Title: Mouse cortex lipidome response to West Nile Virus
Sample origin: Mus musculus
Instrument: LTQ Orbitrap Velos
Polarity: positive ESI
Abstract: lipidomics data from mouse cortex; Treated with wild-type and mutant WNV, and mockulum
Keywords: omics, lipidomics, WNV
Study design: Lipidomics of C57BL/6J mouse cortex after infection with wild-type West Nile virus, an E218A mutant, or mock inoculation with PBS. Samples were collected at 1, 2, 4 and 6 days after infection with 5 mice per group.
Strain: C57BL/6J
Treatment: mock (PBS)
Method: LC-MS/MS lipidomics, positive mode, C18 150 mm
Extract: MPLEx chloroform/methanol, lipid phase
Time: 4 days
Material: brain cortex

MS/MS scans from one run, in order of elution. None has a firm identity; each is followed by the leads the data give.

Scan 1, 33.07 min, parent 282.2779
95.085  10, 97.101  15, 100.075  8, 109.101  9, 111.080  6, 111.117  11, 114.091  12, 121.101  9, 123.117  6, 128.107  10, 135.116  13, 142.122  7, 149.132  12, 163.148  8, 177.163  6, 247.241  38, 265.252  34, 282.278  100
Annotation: A weak lead: FA 18:1 amide, C18H35NO, [M+H]+.
Fragment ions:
m/z 282.278 precursor
m/z 265.252 C18H33O+ (loss of NH3)
m/z 247.241 C18H31+ (loss of H2O + NH3)
m/z 149.132 C11H17+
m/z 142.122 C8H16NO+
m/z 135.116 C10H15+
m/z 128.107 C7H14NO+
m/z 123.117 C9H15+
m/z 121.101 C9H13+
m/z 114.091 C6H12NO+
m/z 111.117 C8H15+
m/z 111.080 C7H11O+
m/z 109.101 C8H13+
m/z 100.075 C5H10NO+
m/z 97.101 C7H13+
m/z 95.085 C7H11+

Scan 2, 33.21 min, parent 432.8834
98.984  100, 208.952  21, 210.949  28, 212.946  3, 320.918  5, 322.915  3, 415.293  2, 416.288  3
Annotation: Reads as inorganic or metal-containing ion.

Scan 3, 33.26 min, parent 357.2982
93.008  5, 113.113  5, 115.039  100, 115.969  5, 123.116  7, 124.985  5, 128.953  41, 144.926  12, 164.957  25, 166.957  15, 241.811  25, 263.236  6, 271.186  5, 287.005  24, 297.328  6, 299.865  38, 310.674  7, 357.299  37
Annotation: Likely formula C21H40O4 ([M+H]+, ion C21H41O4+).

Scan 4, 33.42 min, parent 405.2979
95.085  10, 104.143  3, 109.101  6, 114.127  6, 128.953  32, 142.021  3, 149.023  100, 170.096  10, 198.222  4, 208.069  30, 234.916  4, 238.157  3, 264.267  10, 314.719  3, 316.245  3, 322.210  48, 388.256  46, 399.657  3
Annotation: Tentative composition C25H41O4+.

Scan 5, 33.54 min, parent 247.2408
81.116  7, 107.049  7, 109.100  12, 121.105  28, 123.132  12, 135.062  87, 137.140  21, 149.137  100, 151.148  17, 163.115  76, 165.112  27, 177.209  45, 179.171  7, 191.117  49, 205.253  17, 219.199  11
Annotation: Composition C18H31+; not identified further. This scan alone may not settle the call. Some main peaks are unassigned, so the spectrum may be mixed.

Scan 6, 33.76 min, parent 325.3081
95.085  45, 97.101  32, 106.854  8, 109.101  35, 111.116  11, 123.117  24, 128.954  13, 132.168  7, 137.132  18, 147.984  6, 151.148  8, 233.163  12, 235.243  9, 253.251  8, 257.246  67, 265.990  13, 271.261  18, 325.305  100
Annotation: Tentative composition C21H41O2+.
Fragment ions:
m/z 325.305 precursor
m/z 271.261 C17H35O2+ (loss of C4H6)
m/z 257.246 C16H33O2+ (loss of C5H8)
m/z 151.148 C11H19+
m/z 137.132 C10H17+
m/z 123.117 C9H15+
m/z 111.116 C8H15+
m/z 109.101 C8H13+
m/z 97.101 C7H13+
m/z 95.085 C7H11+

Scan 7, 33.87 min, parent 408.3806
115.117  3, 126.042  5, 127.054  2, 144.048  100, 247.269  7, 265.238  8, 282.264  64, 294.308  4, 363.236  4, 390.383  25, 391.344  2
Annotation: Composition C26H50NO2+; not identified further. This scan alone may not settle the call. Some main peaks are unassigned, so the spectrum may be mixed.

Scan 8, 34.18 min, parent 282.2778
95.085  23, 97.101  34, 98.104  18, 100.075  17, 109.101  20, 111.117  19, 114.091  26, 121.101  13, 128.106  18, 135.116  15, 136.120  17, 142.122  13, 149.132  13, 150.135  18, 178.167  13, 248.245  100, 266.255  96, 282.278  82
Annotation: Composition C18H36NO+; not identified further.

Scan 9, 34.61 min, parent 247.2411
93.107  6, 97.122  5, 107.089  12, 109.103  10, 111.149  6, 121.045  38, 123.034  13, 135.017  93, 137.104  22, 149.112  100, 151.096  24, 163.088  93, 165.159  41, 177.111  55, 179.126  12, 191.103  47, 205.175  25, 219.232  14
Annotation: Composition C18H31+; not identified further. This scan alone may not settle the call. Some main peaks are unassigned, so the spectrum may be mixed.

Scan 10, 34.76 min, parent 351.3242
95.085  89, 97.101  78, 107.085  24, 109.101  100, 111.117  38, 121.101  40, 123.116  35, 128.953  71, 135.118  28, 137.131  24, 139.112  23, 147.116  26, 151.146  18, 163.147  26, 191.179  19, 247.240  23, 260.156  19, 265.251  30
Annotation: A weak lead: FA 21:2 ethyl ester, C23H42O2, [M+H]+.
Fragment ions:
m/z 191.179 C14H23+
m/z 163.147 C12H19+
m/z 147.116 C11H15+
m/z 139.112 C9H15O+
m/z 137.131 C10H17+
m/z 123.116 C9H15+
m/z 121.101 C9H13+
m/z 111.117 C8H15+
m/z 109.101 C8H13+
m/z 107.085 C8H11+
m/z 97.101 C7H13+
m/z 95.085 C7H11+

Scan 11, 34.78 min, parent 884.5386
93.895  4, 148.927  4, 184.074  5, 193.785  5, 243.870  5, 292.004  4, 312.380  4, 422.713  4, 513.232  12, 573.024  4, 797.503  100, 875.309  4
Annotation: Tentative composition C50H79NO10P+. This scan alone may not settle the call.

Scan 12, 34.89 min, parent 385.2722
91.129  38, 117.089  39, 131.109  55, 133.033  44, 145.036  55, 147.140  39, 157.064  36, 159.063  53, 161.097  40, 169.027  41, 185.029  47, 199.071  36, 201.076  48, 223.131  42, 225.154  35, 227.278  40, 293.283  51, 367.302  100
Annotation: Composition C25H37O3+; not identified further. This scan alone may not settle the call. Some main peaks are unassigned, so the spectrum may be mixed.

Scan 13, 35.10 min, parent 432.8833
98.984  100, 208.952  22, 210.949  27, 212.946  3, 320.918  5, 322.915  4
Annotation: Reads as inorganic or metal-containing ion.

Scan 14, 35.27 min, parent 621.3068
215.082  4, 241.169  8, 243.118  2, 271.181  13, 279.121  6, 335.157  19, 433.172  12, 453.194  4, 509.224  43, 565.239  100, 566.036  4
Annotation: Composition C33H51O7P2+; not identified further. This scan alone may not settle the call.

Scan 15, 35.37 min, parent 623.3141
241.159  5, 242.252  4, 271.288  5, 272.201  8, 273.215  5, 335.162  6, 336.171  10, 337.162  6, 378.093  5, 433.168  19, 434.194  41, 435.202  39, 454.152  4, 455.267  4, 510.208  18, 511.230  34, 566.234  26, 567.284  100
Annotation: Tentative composition C33H51O7P2+. The selected precursor is its M+2 isotope peak.

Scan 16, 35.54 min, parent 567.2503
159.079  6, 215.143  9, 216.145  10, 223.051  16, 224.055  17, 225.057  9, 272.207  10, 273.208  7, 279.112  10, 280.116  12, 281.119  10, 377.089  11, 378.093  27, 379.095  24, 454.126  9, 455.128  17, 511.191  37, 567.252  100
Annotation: Neutral losses: C4H8 to 511.191. No formula scored well. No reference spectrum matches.

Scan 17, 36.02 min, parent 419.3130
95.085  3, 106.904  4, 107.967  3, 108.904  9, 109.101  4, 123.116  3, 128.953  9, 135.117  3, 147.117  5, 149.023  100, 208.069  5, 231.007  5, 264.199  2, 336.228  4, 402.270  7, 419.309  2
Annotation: Likely formula C26H42O4 ([M+H]+, ion C26H43O4+). Likely class: Benzene and substituted derivatives.
Fragment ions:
m/z 149.023 C8H5O3+
m/z 147.117 C11H15+

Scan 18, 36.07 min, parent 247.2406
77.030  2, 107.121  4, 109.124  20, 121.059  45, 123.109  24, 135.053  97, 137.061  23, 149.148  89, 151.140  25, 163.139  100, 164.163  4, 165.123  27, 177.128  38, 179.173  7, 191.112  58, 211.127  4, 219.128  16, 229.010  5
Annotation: Composition C18H31+; not identified further. This scan alone may not settle the call. Some main peaks are unassigned, so the spectrum may be mixed.

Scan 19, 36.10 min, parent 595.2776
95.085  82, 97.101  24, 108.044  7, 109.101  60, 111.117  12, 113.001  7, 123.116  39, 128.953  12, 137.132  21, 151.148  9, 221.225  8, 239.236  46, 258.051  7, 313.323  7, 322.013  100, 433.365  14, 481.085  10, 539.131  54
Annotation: Small ions: 151.148 C11H19+, 137.132 C10H17+, 123.116 C9H15+, 111.117 C8H15+, 109.101 C8H13+, 108.044 C6H6NO+, 97.101 C7H13+, 95.085 C7H11+. Candidate ion formulas, none certain: C36H39N2O6+, score 0.21. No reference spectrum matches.

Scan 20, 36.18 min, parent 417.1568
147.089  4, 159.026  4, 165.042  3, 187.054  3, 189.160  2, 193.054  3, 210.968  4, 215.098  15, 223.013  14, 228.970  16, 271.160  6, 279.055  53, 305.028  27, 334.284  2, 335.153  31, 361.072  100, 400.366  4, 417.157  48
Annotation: Tentative composition C19H31O6P2+. This scan alone may not settle the call.

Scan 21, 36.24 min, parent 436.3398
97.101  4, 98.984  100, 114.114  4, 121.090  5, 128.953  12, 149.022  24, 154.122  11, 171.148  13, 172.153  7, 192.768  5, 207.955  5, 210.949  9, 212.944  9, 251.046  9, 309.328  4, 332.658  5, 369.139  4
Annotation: Tentative composition C26H46NO4+. This scan alone may not settle the call. Some main peaks are unassigned, so the spectrum may be mixed.

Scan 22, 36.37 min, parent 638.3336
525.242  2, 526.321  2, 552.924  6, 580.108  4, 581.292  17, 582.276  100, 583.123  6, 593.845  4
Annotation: Composition C33H54NO7P2+; not identified further. This ion alone may not settle the call.

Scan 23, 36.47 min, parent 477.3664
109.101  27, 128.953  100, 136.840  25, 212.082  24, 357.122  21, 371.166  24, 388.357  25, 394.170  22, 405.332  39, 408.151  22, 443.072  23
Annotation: Tentative composition C28H49N2O4+. This scan alone may not settle the call.

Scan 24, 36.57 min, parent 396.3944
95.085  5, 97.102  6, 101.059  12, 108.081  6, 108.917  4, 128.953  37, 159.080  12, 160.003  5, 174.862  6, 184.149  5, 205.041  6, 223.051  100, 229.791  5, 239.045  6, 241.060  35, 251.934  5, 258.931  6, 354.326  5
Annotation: Small ions: 108.081 C7H10N+, 101.059 C5H9O2+, 97.102 C7H13+, 95.085 C7H11+. No formula scored well. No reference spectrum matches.

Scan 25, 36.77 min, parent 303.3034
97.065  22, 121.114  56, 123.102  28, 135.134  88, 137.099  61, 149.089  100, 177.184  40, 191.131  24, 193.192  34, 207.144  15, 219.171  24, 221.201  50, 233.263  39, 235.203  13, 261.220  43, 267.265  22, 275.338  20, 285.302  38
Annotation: Composition C22H39+; not identified further. This scan alone may not settle the call. Some main peaks are unassigned, so the spectrum may be mixed.
